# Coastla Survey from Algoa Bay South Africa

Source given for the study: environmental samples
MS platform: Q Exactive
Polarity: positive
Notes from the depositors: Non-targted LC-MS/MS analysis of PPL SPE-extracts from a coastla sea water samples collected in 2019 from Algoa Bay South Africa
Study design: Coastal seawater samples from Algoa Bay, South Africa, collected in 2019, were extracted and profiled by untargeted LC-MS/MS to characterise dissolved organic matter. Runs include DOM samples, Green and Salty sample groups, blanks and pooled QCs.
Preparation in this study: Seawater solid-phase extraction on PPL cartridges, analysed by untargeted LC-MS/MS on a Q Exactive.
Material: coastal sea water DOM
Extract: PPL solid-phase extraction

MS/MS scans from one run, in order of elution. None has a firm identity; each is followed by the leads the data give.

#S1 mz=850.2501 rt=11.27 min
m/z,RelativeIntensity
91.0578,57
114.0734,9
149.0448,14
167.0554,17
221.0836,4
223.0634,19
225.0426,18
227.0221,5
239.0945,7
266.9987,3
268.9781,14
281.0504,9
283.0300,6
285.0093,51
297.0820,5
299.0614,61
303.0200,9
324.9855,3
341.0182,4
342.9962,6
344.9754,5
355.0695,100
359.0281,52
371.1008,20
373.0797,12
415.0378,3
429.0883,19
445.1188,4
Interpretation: Likely siloxane background ion.

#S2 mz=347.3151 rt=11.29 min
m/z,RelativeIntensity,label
79.0548,2,
81.0704,4,
83.0859,3,
85.1017,17,C6H13+
89.0602,100,
93.0705,3,
95.0859,3,
97.1016,4,C7H13+
105.0704,3,
107.0706,4,
107.0860,3,
109.1015,5,C8H13+
119.0855,3,
121.1014,5,C9H13+
130.0861,2,
131.0860,2,
133.0858,21,
133.1014,5,C10H13+
135.0802,2,
143.0852,2,
145.1013,2,
147.1169,2,
149.0962,2,
151.0964,33,C6H15O4+
157.1016,3,
159.1167,3,
173.1323,3,
211.1495,2,
Interpretation: [M+H]+ of C20H42O4; probably 2-[2-(2-tetradecoxyethoxy)ethoxy]ethanol, CCCCCCCCCCCCCCOCCOCCOCCO or a near isomer.
Candidates for C20H42O4 [M+H]+, with the chance of each: 2-[2-(2-tetradecoxyethoxy)ethoxy]ethanol, CCCCCCCCCCCCCCOCCOCCOCCO, p=0.70 | something else, p=0.30

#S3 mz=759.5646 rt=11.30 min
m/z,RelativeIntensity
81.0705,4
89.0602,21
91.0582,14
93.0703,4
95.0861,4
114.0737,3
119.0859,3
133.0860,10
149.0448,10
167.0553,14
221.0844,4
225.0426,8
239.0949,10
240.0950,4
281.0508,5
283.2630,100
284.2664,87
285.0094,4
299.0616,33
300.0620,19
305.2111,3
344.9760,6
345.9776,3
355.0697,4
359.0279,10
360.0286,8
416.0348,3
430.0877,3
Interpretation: Low-mass fragments fit 149.0448 C5H9O5+, 133.0860 C6H13O3+, 89.0602 C4H9O2+. Possible markers: 89.0602 (polyethylene glycol unit). Formula: undetermined. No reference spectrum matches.

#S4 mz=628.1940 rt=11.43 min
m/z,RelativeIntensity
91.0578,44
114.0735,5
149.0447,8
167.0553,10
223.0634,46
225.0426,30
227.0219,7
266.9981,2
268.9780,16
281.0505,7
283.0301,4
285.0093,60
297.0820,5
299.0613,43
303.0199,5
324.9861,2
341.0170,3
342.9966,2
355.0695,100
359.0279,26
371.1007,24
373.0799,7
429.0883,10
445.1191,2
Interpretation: Likely siloxane background ion.

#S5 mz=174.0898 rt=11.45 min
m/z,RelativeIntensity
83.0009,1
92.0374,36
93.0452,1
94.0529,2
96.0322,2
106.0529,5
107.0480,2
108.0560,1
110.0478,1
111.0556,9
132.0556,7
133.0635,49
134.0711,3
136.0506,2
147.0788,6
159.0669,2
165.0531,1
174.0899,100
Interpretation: Losses from the precursor: HCN to 147.0788. Low-mass fragments fit 134.0711 C7H8N3+, 132.0556 C7H6N3+. Formula: undetermined. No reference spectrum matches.

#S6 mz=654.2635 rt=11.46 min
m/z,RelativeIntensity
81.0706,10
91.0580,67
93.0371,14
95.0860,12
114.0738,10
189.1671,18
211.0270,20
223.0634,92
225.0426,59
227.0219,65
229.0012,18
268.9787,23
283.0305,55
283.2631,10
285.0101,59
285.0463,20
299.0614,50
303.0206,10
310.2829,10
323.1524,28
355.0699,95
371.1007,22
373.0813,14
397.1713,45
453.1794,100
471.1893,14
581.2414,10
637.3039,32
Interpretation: Low-mass fragments fit 95.0860 C7H11+, 81.0706 C6H9+. Formula: undetermined. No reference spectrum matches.

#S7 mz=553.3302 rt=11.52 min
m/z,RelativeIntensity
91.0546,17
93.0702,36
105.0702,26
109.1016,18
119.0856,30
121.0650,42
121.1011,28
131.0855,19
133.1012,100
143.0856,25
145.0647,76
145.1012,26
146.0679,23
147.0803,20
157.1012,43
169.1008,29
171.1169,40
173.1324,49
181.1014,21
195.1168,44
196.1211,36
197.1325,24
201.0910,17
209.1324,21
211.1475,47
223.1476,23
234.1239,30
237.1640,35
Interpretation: Low-mass fragments fit 173.1324 C13H17+, 171.1169 C13H15+, 157.1012 C12H13+, 147.0803 C10H11O+, 145.1012 C11H13+, 145.0647 C10H9O+, 143.0856 C11H11+, 133.1012 C10H13+, 131.0855 C10H11+, 121.1011 C9H13+, 121.0650 C8H9O+, 119.0856 C9H11+, 109.1016 C8H13+, 105.0702 C8H9+, 93.0702 C7H9+, 91.0546 C7H7+. Possible markers: 91.0546 (benzyl or tropylium). Formula: undetermined. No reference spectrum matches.

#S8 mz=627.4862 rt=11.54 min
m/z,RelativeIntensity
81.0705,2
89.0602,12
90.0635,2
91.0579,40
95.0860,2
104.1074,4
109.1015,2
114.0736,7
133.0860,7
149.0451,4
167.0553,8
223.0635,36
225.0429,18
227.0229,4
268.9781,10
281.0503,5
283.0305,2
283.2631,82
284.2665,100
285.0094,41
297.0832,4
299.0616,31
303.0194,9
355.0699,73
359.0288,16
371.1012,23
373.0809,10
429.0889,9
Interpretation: Likely siloxane background ion.
